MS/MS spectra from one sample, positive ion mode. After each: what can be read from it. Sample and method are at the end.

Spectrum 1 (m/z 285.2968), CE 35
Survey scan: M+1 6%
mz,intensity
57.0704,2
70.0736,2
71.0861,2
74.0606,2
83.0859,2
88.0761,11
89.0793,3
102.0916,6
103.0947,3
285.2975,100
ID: By mass alone: 83.0859 C6H11+, 74.0606 C3H8NO+, 71.0861 C5H11+, 57.0704 C4H9+. RT 1.9 min.

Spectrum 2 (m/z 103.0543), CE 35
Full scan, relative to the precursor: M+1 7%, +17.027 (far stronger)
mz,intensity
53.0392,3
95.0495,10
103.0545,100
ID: Composition C8H7+; not identified further. Possibly formed in the source. RT 3.3 min.

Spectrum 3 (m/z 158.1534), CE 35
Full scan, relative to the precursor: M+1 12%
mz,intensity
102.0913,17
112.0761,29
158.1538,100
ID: Composition C9H20NO+; not identified further. This scan alone may not settle the call. RT 1.4 min.

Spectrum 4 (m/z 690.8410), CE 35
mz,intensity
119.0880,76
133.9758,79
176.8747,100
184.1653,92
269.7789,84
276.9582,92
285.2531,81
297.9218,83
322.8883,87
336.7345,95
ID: Reads as inorganic or metal-containing ion. RT 6.5 min.

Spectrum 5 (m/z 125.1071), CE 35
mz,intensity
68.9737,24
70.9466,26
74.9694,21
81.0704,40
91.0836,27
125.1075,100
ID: Tentative composition C7H13N2+. The spectrum may be mixed. RT 1.5 min.

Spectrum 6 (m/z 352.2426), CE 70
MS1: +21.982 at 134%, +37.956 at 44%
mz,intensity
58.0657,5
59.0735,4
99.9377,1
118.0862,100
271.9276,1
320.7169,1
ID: By mass alone: 118.0862 C5H12NO2+, 58.0657 C3H8N+. RT 4.8 min.

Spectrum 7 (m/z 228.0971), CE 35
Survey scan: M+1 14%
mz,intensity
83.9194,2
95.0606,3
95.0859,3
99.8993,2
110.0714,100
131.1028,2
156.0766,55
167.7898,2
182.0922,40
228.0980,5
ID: [M+H]+ of C9H13N3O4; probably 2-(1-carboxyethylamino)-3-(1H-imidazol-5-yl)propanoic acid, CC(NC(Cc1cnc[nH]1)C(=O)O)C(=O)O or a near isomer. Likely class: Carboxylic acids and derivatives. RT 3.6 min.

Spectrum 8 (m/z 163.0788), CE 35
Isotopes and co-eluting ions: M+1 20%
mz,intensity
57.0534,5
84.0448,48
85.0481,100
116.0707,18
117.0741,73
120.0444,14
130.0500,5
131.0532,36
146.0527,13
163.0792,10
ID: Composition C6H12NO4+; not identified further. What was isolated is the M+1 isotope of that ion. RT 4.1 min.

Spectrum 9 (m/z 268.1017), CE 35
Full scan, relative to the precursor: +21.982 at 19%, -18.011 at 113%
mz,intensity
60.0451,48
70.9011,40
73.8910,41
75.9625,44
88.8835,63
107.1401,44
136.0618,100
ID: Composition C9H18NO8+; not identified further. This scan alone may not settle the call. Some main peaks are unassigned, so the spectrum may be mixed. RT 8.5 min.

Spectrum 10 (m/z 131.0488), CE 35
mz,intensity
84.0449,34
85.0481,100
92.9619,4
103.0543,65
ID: Tentative composition C9H7O+. Some main peaks are unassigned, so the spectrum may be mixed. The spectrum may be mixed. RT 3.9 min.

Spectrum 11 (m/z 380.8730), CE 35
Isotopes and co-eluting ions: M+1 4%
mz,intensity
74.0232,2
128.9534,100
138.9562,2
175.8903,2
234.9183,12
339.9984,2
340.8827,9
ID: Reads as inorganic or metal-containing ion. RT 0.1 min.

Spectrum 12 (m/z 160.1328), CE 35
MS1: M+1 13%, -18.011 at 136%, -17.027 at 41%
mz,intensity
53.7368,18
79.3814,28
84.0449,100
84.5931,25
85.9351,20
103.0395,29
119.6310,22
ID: Composition C8H18NO2+; not identified further. Some main peaks are unassigned, so the spectrum may be mixed. RT 2.2 min.

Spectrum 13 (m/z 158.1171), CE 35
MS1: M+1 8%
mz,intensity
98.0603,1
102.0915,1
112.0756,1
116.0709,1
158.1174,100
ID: Likely formula C8H15NO2 ([M+H]+, ion C8H16NO2+). RT 3.5 min.

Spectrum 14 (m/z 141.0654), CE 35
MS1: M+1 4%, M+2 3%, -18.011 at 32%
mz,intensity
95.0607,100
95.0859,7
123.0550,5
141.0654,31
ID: Likely formula C6H8N2O2 ([M+H]+, ion C6H9N2O2+). RT 3.7 min.
Possible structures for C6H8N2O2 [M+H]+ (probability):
Methylimidazoleacetic acid, Cn1cnc(CC(=O)O)c1 (32%)
none of these (68%)

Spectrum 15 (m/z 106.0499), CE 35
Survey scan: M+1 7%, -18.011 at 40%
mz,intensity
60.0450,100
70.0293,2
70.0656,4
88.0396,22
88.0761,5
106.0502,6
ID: Likely SERINE, NC(CO)C(=O)O (C3H7NO3, [M+H]+). Likely class: Carboxylic acids and derivatives. RT 7.4 min.
Possible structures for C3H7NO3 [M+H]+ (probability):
SERINE, NC(CO)C(=O)O (82%)
none of these (18%)

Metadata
Species: Mus musculus
Instrument: Thermo Q Exactive Orbitrap
Study design: Atlas of fetal mouse metabolism during mid-to-late gestation in normal and diabetic (Akita) pregnancy using 13C-glucose infusion. Fetal tissues were harvested at several embryonic days and infusion time points. This dataset covers placenta samples from wild type and Akita dams.
Preparation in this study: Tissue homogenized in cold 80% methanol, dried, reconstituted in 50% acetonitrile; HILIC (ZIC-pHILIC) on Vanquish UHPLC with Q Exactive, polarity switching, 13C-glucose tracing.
Genotype: wild type
Material: placenta
Method: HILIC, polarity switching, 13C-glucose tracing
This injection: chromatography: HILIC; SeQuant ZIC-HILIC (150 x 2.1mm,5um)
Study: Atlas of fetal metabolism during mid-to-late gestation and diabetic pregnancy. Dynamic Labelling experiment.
